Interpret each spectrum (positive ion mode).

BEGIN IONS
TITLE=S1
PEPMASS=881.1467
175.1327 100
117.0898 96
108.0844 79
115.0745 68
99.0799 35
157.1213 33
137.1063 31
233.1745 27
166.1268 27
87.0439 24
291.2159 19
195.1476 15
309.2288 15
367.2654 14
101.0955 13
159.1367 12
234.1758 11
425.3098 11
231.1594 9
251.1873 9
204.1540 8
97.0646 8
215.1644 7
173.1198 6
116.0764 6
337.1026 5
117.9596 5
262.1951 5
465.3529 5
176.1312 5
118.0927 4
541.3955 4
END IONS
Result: By mass alone: 137.1063 C8H13N2+, 87.0439 C4H7O2+. Observed at 631 s.

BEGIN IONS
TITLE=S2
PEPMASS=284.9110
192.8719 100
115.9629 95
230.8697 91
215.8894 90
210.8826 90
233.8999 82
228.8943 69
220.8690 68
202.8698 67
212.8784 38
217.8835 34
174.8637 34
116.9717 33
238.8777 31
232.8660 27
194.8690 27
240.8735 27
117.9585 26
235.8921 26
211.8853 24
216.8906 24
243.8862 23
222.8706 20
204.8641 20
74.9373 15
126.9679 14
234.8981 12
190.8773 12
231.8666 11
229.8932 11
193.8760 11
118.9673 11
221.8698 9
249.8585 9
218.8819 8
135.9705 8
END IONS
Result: Reads as inorganic or metal-containing ion. Confidence 0.80. Observed at 632 s.

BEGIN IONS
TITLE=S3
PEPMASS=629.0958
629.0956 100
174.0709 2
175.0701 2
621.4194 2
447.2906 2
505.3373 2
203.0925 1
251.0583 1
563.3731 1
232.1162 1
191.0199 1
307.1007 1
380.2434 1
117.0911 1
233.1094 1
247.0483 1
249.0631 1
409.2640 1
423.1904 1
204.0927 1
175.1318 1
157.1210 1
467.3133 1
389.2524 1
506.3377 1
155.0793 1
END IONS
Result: Reads as siloxane background ion. This scan alone may not settle the call. Confidence 0.90. Observed at 642 s.

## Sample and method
Organism: Homo sapiens
MS platform: maXis
Method: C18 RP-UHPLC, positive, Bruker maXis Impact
Material: rectal swab
Clinical group: pregnant
Treatment: before probiotic supplement
Title: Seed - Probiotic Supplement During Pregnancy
Keywords: vaginal swabs, rectal swabs, urine, probiotic, pregnant
Accession: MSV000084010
